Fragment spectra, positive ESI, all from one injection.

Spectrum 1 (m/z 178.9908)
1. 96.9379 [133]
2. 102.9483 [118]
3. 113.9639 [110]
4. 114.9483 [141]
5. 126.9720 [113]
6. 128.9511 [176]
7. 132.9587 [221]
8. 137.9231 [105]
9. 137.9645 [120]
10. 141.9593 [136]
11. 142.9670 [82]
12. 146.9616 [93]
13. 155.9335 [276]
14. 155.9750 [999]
Reads as inorganic or metal-containing ion. RT = 505 s

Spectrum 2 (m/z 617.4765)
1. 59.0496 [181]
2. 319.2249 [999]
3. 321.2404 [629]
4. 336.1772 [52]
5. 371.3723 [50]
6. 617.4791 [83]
C36H66NaO6+; most likely C36H66O6 as [M+Na]+. No structure assigned. A better scan would help confirm this. RT = 505 s.
Peak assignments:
  617.4791 = precursor
  321.2404 = C18H34NaO3+
  319.2249 = C18H32NaO3+
  59.0496 = C3H7O+

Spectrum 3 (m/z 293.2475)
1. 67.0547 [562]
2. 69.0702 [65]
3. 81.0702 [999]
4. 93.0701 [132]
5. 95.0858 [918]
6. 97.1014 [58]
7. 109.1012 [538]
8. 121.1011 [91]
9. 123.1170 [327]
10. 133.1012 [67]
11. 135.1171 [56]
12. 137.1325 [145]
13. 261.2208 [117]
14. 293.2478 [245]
Tentatively the lipid FA 18:3 methyl ester (C19H32O2, [M+H]+). RT = 508 s.
Peak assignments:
  293.2478 = precursor
  261.2208 = C18H29O+ (loss of CH4O)
  137.1325 = C10H17+
  135.1171 = C10H15+
  133.1012 = C10H13+
  123.1170 = C9H15+
  121.1011 = C9H13+
  109.1012 = C8H13+
  97.1014 = C7H13+
  95.0858 = C7H11+
  93.0701 = C7H9+
  81.0702 = C6H9+
  69.0702 = C5H9+
  67.0547 = C5H7+

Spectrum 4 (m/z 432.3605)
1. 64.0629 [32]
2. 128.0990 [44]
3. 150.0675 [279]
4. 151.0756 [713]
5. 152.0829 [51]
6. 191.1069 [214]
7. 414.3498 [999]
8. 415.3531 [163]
Losses from the precursor: H2O to 414.3498. Candidate ion formulas, none certain: C24H51NO3P+ (79% of fragment height). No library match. RT = 508 s

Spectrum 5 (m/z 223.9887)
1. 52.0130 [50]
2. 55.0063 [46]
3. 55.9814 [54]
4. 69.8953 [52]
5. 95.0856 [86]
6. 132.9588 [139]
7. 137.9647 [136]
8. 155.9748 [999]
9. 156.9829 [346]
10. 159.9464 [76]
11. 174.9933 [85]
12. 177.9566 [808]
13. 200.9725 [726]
Reads as inorganic or metal-containing ion. RT = 510 s

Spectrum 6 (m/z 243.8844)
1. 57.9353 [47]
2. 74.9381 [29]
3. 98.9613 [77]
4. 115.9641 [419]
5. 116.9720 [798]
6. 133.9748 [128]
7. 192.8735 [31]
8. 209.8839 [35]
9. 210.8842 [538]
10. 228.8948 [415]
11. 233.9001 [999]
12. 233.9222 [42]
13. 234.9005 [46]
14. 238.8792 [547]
Reads as inorganic or metal-containing ion. RT = 512 s

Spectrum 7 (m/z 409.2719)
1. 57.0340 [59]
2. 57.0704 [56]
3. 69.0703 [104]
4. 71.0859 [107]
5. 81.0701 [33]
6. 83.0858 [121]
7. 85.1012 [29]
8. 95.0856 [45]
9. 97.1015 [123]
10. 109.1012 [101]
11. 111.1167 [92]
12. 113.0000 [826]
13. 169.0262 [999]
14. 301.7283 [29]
C20H42O6P+; most likely C20H41O6P as [M+H]+. No structure assigned. RT = 513 s.
Ranked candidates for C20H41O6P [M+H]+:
  CCCCCCCCCCCCCCCC1OCC(COP(=O)(O)OC)O1 (in silico) 0.19
  other 0.81
Peak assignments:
  169.0262 = C4H10O5P+
  113.0000 = CH6O4P+
  111.1167 = C8H15+
  109.1012 = C8H13+
  97.1015 = C7H13+
  95.0856 = C7H11+
  83.0858 = C6H11+
  71.0859 = C5H11+
  69.0703 = C5H9+
  57.0704 = C4H9+
  57.0340 = C3H5O+

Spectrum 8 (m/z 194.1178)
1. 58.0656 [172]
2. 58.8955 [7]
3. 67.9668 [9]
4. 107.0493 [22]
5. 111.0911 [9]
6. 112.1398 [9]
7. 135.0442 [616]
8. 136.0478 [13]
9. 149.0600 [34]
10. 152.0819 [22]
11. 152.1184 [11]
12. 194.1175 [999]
Tentatively (4-carboxyphenyl)methyl-trimethylazanium, C[N+](C)(C)Cc1ccc(C(=O)O)cc1 (C11H16NO2, [M]+). RT = 514 s.
Ranked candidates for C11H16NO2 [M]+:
  (4-carboxyphenyl)methyl-trimethylazanium, C[N+](C)(C)Cc1ccc(C(=O)O)cc1 0.57
  (3-carboxyphenyl)methyl-trimethylazanium, C[N+](C)(C)Cc1cccc(C(=O)O)c1 0.06
  other 0.37
Peak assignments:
  194.1175 = precursor
  149.0600 = C9H9O2+ (loss of C2H7N)
  135.0442 = C8H7O2+ (loss of C3H9N)
  58.0656 = C3H8N+

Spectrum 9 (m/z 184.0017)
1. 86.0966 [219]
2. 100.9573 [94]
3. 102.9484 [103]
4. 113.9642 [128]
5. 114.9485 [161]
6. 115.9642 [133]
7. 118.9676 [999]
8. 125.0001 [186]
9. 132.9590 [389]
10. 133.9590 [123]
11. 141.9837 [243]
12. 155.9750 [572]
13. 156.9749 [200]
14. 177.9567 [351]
Reads as inorganic or metal-containing ion. RT = 516 s

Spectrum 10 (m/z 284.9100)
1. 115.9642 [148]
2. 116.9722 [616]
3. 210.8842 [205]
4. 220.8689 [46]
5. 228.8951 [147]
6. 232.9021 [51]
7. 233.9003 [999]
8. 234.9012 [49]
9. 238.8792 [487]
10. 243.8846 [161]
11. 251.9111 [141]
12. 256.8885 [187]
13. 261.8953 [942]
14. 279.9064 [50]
Reads as inorganic or metal-containing ion. RT = 519 s

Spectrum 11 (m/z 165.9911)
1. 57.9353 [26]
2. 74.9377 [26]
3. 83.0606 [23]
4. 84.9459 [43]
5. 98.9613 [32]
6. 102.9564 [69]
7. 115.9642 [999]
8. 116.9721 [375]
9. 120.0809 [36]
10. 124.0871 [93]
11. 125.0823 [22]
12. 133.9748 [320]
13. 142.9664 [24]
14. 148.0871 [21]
Reads as inorganic or metal-containing ion. RT = 519 s

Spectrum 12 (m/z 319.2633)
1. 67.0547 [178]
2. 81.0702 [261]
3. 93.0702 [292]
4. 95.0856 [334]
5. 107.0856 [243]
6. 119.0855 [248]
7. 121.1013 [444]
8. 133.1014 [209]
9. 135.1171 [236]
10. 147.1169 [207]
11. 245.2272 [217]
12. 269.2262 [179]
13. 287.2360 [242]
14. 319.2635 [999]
Tentatively the lipid FA 20:3;O methyl ester (C21H36O3, [M+H-H2O]+). RT = 524 s.
Peak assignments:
  319.2635 = precursor
  269.2262 = C20H29+ (loss of CH6O2)
  245.2272 = C18H29+ (loss of C3H6O2)
  147.1169 = C11H15+
  135.1171 = C10H15+
  133.1014 = C10H13+
  121.1013 = C9H13+
  119.0855 = C9H11+
  107.0856 = C8H11+
  95.0856 = C7H11+
  93.0702 = C7H9+
  81.0702 = C6H9+
  67.0547 = C5H7+

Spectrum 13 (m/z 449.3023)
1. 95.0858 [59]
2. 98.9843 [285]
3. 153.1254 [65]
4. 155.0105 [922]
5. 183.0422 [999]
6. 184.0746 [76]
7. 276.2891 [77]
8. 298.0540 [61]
Best ion formula, uncertain: C23H46O6P+. A better scan would help confirm this. RT = 524 s.
Peak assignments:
  183.0422 = C5H12O5P+
  155.0105 = C3H8O5P+
  98.9843 = H4O4P+
  95.0858 = C7H11+

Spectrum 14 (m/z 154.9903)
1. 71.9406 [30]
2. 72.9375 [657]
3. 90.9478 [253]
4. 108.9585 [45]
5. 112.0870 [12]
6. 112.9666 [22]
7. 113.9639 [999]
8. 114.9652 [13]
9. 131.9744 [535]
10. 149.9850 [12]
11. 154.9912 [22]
Reads as inorganic or metal-containing ion. RT = 527 s

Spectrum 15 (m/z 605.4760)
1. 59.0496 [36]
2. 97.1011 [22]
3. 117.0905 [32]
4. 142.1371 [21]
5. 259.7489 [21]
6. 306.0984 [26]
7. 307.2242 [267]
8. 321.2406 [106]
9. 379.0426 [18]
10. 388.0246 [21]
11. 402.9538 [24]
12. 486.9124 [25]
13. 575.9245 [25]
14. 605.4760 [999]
Best ion formula, uncertain: C35H66NaO6+. RT = 530 s.
Peak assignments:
  605.4760 = precursor
  321.2406 = C18H34NaO3+
  307.2242 = C17H32NaO3+
  117.0905 = C6H13O2+
  97.1011 = C7H13+
  59.0496 = C3H7O+

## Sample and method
Organism: Mus musculus
MS platform: Q Exactive
Run details: material: colon; method: reverse phase C18, positive ESI, Q Exactive; extract: methanol-water (1:1)
Study: ABX 3D Mouse Plates 1-16
